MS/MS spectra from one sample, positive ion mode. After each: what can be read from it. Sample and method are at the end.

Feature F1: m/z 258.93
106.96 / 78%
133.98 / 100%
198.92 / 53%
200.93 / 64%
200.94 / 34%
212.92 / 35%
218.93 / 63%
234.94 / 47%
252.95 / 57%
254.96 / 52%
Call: Likely inorganic or metal-containing ion. Eluted at 2.4 min.

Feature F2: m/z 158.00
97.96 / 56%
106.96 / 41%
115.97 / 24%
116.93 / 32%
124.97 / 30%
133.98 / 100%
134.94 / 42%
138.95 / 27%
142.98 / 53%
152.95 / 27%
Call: Likely inorganic or metal-containing ion. Eluted at 2.5 min.

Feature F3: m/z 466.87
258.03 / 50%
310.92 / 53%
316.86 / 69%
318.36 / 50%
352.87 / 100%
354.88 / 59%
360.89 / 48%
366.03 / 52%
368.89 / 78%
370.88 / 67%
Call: Likely inorganic or metal-containing ion. Eluted at 1.8 min.

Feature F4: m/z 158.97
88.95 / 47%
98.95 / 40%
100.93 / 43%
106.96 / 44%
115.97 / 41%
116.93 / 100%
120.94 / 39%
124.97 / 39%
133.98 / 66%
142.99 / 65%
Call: Likely inorganic or metal-containing ion. Eluted at 1.6 min.

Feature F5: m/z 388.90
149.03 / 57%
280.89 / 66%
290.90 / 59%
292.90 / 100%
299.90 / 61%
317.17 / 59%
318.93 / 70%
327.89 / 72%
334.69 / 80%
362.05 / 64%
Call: Likely inorganic or metal-containing ion. Eluted at 4.5 min.

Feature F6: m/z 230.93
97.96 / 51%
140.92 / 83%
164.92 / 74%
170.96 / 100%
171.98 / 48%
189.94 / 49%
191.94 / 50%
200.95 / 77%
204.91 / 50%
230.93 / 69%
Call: Likely inorganic or metal-containing ion. Eluted at 2.5 min.

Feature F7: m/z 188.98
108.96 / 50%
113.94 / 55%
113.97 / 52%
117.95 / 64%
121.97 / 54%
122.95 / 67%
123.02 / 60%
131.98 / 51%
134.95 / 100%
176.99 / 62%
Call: Likely inorganic or metal-containing ion. Eluted at 4.6 min.

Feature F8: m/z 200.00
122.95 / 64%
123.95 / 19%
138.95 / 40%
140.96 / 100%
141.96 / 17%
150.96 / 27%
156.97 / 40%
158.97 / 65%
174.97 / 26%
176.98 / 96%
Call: Likely inorganic or metal-containing ion. Eluted at 3.4 min.

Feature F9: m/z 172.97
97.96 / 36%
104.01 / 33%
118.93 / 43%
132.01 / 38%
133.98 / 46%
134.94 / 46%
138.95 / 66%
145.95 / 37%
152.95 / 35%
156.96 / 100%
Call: Likely inorganic or metal-containing ion. Eluted at 4.7 min.

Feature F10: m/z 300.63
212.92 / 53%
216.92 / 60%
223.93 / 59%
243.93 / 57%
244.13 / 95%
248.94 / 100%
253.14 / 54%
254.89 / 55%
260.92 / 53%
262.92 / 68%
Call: Likely inorganic or metal-containing ion. Eluted at 4.7 min.

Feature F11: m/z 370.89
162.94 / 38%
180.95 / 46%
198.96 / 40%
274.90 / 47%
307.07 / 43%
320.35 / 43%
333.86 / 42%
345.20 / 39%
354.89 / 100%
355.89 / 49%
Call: Likely inorganic or metal-containing ion. Eluted at 1.5 min.

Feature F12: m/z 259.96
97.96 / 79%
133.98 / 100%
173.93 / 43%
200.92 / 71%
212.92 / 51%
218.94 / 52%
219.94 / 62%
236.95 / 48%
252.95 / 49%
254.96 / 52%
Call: Likely inorganic or metal-containing ion. Eluted at 1.5 min.

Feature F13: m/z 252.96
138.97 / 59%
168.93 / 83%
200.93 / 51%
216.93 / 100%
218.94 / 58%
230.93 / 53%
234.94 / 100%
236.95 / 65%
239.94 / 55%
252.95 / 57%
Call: Likely inorganic or metal-containing ion. Eluted at 2.2 min.

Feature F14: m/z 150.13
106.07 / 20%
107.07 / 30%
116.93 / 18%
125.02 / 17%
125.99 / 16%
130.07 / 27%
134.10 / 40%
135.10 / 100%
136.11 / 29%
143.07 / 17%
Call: Best ion formula, uncertain: C10H16N+. Eluted at 1.4 min.

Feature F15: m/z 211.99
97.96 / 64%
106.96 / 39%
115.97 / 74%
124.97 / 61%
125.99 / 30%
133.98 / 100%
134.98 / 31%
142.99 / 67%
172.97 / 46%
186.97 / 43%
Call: Likely inorganic or metal-containing ion. Eluted at 1.5 min.

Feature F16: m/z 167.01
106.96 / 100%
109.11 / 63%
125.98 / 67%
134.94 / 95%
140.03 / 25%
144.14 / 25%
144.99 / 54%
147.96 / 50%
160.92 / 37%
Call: Likely inorganic or metal-containing ion. Eluted at 1.5 min.

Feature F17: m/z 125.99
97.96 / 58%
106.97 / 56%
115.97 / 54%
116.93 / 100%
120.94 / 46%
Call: Likely inorganic or metal-containing ion. Eluted at 1.6 min.

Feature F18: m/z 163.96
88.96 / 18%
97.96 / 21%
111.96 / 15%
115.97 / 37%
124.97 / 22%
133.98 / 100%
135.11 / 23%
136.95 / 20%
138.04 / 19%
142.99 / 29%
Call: Likely inorganic or metal-containing ion. Eluted at 4.6 min.

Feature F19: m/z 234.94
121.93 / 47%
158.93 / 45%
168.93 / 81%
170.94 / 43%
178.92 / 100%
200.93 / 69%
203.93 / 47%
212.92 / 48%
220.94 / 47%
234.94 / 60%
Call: Likely inorganic or metal-containing ion. Eluted at 2.1 min.

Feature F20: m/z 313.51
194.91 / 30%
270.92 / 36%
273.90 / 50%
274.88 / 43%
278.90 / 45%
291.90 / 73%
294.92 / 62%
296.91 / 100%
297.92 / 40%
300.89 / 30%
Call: Likely inorganic or metal-containing ion. Eluted at 2.4 min.

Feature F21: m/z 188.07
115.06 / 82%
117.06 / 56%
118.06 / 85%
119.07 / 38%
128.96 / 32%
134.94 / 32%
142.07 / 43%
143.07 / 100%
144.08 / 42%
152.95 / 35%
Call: Best ion formula, uncertain: C11H10NO2+. Eluted at 1.4 min.

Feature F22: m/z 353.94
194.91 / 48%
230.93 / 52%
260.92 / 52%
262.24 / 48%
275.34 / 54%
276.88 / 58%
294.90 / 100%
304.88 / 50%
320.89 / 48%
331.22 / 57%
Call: Likely inorganic or metal-containing ion. Eluted at 4.6 min.

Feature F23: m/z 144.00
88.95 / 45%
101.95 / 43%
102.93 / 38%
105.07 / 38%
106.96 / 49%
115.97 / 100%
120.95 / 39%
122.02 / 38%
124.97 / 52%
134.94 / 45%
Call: Likely inorganic or metal-containing ion. Eluted at 4.4 min.

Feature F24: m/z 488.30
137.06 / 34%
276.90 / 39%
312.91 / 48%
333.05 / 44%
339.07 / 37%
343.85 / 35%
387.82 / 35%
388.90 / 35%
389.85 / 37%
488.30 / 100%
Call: Best ion formula, uncertain: C26H43NNaO6+. This ion alone may not settle the call. Eluted at 4.7 min.

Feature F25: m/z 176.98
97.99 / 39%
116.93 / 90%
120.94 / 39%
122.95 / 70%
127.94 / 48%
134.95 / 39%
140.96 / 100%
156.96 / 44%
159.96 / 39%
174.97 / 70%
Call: Likely inorganic or metal-containing ion. Eluted at 4.8 min.

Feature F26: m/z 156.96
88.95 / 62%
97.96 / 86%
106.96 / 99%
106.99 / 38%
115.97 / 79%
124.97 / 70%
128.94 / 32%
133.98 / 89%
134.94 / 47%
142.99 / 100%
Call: Likely inorganic or metal-containing ion. Eluted at 1.4 min.

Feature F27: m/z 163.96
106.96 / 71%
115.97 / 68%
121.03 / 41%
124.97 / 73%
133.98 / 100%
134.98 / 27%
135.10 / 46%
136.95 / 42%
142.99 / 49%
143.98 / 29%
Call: Likely inorganic or metal-containing ion. Eluted at 4.1 min.

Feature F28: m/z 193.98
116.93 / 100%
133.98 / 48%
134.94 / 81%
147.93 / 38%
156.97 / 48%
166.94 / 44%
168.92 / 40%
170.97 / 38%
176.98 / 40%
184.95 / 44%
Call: Likely inorganic or metal-containing ion. Eluted at 2.5 min.

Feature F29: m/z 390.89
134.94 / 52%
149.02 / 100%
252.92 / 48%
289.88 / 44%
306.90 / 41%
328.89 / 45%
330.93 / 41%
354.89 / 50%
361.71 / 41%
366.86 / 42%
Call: Likely inorganic or metal-containing ion. Eluted at 2.3 min.

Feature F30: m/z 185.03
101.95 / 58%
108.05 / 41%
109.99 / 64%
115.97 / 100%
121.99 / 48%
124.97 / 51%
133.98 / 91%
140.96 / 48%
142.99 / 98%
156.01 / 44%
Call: Likely inorganic or metal-containing ion. Eluted at 3.4 min.

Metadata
Source: Homo sapiens
MS platform: maXis
Study design: Longitudinal sputum samples from a single cystic fibrosis patient over about four years, covering four pulmonary exacerbation events. The study asks whether lipids and other metabolites track exacerbation, treatment and stable states in this individual.
Run details: extract: ethyl acetate then methanol; material: sputum; clinical group: cystic fibrosis; method: maXis qTOF, positive mode
Data set: 4y longitudinal
